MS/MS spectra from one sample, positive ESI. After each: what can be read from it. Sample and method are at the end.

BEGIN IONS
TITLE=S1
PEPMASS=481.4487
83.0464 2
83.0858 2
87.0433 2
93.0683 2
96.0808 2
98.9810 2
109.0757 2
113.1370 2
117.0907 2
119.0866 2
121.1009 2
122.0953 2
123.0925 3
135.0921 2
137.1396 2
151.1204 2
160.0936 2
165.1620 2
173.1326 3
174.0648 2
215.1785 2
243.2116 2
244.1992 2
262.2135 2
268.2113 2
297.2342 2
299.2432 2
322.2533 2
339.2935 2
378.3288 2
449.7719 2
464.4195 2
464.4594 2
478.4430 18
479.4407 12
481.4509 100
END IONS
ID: Precursor loses NH3 to 464.4195. Fragments with one fitting formula: 174.0648 C9H8N3O+, 122.0953 C8H12N+, 121.1009 C9H13+, 117.0907 C6H13O2+, 109.0757 C6H9N2+, 96.0808 C6H10N+, 87.0433 C4H7O2+. Formula: undetermined. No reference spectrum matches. Observed at 720 s.

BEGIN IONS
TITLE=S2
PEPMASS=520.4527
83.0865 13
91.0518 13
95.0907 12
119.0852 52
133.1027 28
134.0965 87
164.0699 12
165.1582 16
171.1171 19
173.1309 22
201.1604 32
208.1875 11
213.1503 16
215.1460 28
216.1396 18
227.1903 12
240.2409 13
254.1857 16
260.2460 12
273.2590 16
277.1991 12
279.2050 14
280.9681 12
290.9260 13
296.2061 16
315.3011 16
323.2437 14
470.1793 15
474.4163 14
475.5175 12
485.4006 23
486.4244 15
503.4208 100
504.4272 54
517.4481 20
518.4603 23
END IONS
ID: Fragments with one fitting formula: 119.0852 C9H11+. Formula: undetermined. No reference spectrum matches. Observed at 720 s.

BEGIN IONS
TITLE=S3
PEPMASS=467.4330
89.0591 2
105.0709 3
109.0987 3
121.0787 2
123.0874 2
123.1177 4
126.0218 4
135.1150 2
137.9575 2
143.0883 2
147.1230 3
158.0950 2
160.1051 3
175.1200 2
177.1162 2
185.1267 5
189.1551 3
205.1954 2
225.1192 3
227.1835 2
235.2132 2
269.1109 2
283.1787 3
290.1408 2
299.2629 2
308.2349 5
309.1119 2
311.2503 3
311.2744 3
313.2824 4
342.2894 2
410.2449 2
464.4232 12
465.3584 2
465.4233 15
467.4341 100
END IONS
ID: Fragments with one fitting formula: 158.0950 C11H12N+, 147.1230 C5H15N4O+, 89.0591 C4H9O2+. Commonly read as 89.0591 (polyethylene glycol unit), though other structures fit. Formula: undetermined. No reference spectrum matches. Observed at 721 s.

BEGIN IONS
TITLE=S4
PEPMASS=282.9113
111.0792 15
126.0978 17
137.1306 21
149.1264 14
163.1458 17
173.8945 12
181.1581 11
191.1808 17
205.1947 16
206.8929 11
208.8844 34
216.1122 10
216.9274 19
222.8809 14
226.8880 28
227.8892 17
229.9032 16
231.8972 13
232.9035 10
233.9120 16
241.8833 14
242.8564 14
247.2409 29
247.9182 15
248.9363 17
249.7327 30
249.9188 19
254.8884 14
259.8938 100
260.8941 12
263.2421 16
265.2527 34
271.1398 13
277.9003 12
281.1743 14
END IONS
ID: Reads as inorganic or metal-containing ion. Observed at 748 s.

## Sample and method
Sample origin: Homo sapiens
MS platform: maXis
Study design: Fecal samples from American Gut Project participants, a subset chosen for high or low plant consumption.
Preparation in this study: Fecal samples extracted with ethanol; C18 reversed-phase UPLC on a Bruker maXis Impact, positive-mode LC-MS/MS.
Sample metadata: method: C18 RP-UPLC, Bruker maXis Impact, positive mode; extract: ethanol; material: feces
Dataset: AGP high/low plant consumption subset
Repository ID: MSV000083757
